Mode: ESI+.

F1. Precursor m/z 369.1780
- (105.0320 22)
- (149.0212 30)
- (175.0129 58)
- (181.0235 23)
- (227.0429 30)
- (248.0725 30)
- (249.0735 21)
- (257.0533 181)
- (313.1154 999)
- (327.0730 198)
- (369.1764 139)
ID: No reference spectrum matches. No confident formula. Precursor loses C4H8 to 313.1154. Observed at 10.5 min.

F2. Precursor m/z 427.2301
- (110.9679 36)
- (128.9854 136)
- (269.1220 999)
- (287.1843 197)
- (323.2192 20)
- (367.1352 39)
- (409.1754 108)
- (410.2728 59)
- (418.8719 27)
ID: Best ion formula, uncertain: C20H36NaO8+. A better scan would help confirm this. Observed at 10.9 min.
Peak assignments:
  269.1220: C10H21O8+

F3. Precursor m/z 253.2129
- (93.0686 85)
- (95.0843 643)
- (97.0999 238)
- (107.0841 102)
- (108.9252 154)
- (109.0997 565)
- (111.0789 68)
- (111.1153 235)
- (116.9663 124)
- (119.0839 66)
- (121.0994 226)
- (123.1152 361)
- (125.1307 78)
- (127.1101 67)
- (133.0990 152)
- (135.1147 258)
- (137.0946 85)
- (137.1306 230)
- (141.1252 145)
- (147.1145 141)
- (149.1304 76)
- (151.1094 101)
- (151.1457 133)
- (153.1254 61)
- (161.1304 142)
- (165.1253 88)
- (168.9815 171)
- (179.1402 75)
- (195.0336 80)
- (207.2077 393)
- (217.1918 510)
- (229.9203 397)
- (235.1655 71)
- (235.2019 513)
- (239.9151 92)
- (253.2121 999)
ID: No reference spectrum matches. No confident formula. Precursor loses H2O to 235.2019, 2 H2O to 217.1918, CH2O2 to 207.2077. Observed at 10.9 min.

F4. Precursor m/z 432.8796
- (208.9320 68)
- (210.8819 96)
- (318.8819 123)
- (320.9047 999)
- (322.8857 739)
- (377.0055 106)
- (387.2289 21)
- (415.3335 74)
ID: Reads as inorganic or metal-containing ion. A better scan would help confirm this. Observed at 11.5 min.

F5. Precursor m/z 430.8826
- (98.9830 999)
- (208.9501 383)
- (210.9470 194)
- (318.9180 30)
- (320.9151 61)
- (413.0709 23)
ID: Reads as inorganic or metal-containing ion. Observed at 11.6 min.

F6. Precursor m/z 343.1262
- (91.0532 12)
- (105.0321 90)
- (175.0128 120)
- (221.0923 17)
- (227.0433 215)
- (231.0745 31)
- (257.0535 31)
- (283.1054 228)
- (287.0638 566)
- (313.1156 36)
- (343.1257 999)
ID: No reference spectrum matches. Candidate ion formulas, none certain: C16H20N2NaO5+, score 0.08. Precursor loses C4H8 to 287.0638, C2H4O2 to 283.1054. Observed at 12.1 min.

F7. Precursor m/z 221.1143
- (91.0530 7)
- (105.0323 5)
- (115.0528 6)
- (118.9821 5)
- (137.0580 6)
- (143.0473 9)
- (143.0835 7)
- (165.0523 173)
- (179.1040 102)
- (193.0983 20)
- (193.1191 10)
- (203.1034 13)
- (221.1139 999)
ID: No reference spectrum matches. No confident formula. Precursor loses C2H2O to 179.1040, C4H8 to 165.0523. Observed at 12.2 min.

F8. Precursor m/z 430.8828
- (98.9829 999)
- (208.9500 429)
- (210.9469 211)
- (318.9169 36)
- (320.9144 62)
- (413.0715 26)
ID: Reads as inorganic or metal-containing ion. Observed at 13.1 min.

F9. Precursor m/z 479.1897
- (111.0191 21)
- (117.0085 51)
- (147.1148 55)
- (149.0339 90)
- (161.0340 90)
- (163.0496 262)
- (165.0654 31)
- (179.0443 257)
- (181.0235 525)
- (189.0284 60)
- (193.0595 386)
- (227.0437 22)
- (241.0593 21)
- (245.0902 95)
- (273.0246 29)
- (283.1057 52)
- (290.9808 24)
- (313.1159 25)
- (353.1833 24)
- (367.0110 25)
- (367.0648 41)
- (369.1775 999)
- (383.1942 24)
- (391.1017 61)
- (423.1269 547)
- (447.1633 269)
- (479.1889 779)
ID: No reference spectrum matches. No confident formula. Precursor loses CH4O to 447.1633, C4H8 to 423.1269. Observed at 13.4 min.

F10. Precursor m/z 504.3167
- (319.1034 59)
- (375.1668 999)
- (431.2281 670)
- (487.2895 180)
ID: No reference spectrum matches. Candidate ion formulas, none certain: C25H46NO9+, score 0.86. If right, neutral C25H42O9, [M+NH4]+. Under C25H46NO9+: fragment formulas: 487.2895 C25H43O9+, 431.2281 C21H35O9+, 375.1668 C17H27O9+, 319.1034 C13H19O9+. Precursor loses NH3 to 487.2895. Observed at 13.9 min.

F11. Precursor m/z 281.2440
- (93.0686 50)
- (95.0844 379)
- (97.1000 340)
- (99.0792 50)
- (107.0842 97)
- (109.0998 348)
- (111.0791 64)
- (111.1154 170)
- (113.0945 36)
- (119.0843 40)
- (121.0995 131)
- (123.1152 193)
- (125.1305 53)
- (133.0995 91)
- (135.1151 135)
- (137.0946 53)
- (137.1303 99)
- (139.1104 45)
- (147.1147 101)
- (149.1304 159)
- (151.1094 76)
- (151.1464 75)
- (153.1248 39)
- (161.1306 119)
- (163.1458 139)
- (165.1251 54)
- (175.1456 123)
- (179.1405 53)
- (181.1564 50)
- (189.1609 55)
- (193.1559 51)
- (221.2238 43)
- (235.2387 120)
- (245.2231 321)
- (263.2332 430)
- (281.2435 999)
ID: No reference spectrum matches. No confident formula. Precursor loses H2O to 263.2332, 2 H2O to 245.2231, CH2O2 to 235.2387, C2H4O2 to 221.2238. Observed at 14.6 min.

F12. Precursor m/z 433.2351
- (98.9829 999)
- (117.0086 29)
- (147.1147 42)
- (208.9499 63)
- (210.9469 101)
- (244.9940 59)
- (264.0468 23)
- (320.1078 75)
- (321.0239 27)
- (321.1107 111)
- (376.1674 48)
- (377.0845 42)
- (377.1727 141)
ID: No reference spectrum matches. Candidate ion formulas, none certain: C24H34KN4O+, score 0.68. If right, neutral C24H34N4O, [M+K]+. Under C24H34KN4O+: main product ions: 377.1727 C20H26KN4O+, 321.1107 C16H18KN4O+. Precursor loses C4H8 to 377.1727. Observed at 14.7 min.

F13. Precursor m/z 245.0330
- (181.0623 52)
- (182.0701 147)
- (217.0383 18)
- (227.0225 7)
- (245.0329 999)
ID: Probably not a sample metabolite as such: calcium adduct ion, CaC8H13O6+. Observed at 14.8 min.

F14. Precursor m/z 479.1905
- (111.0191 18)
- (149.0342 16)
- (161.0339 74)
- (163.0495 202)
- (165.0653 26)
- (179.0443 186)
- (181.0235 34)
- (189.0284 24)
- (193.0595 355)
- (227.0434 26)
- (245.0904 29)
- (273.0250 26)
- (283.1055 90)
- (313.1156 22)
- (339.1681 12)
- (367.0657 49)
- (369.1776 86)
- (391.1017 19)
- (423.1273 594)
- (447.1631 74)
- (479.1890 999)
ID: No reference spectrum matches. No confident formula. Precursor loses CH4O to 447.1631, C4H8 to 423.1273. Observed at 14.9 min.

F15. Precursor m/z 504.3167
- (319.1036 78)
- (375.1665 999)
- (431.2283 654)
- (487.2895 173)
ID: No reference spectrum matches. Candidate ion formulas, none certain: C25H46NO9+, score 0.89. If right, neutral C25H42O9, [M+NH4]+. Under C25H46NO9+: fragments: 487.2895 C25H43O9+, 431.2283 C21H35O9+, 375.1665 C17H27O9+, 319.1036 C13H19O9+. Precursor loses NH3 to 487.2895. Observed at 15.0 min.

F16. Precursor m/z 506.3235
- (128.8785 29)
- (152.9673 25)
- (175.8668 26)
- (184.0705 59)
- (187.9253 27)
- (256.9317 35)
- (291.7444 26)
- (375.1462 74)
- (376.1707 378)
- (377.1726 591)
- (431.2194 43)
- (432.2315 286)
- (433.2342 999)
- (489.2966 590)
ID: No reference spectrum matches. Candidate ion formulas, none certain: C27H44N3O6+, score 0.47; C25H49NO7P+, score 0.33. Precursor loses NH3 to 489.2966. Observed at 15.1 min.

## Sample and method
Source: Homo sapiens
Mass spectrometer: LTQ Orbitrap Velos
Sample metadata: method: lipidomics LC-MS/MS, positive mode, C18 column, LTQ Orbitrap Velos; material: cultured lung cells, lipid extract; strain: Calu-3; extract: MPLEx chloroform/methanol, organic phase (lipids); time: 0 h; treatment: mock infection
Title: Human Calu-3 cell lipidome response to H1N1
